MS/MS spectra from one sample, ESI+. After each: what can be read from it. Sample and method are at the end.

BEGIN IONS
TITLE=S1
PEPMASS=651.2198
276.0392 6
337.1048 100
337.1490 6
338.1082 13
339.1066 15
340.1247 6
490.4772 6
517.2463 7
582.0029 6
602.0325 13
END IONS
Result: Ion formula probably C36H36NaO10+. RT = 3.1 min.
Peak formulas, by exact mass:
- 337.1490 C14H25O9+
- 337.1048 C18H18NaO5+

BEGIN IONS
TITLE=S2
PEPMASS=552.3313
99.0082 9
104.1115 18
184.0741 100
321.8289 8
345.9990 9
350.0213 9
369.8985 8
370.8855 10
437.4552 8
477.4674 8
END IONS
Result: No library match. Formula: undetermined. By mass alone: 99.0082 C4H3O3+. RT = 4.8 min

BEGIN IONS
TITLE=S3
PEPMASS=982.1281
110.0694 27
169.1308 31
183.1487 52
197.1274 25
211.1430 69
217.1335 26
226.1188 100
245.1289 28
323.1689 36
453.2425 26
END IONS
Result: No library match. Formula: undetermined. RT = 5.1 min

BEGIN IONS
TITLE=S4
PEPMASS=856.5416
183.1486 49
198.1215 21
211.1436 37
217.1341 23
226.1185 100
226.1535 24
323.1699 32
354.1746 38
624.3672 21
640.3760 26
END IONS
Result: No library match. Formula: undetermined. RT = 5.1 min

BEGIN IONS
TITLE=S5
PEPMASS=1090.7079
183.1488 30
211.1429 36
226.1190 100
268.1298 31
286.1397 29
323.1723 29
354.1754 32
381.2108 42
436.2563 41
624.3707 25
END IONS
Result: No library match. Formula: undetermined. RT = 5.2 min

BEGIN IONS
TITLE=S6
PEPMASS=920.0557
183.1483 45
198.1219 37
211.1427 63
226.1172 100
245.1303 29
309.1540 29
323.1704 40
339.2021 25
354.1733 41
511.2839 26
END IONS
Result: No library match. Formula: undetermined. RT = 5.2 min

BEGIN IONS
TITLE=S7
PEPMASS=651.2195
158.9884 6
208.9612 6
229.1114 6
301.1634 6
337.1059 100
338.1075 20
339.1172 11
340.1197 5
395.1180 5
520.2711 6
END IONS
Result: Ion formula probably C36H36NaO10+. RT = 8.3 min.
Peak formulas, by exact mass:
- 339.1172 C27H15+

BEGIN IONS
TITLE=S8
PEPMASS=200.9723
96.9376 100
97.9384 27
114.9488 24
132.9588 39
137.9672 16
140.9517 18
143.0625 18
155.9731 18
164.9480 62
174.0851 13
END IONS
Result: Reads as inorganic or metal-containing ion. RT = 12.1 min

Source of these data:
Source: Homo sapiens
Mass spectrometer: maXis
Study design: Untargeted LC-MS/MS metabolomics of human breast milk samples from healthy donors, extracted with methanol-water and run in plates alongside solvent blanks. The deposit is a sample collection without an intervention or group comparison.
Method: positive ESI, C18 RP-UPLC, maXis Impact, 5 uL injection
Clinical group: healthy
Extract: methanol-water (4:1)
Material: breast milk
Tags: breast milk, GNPS, SEED CMI
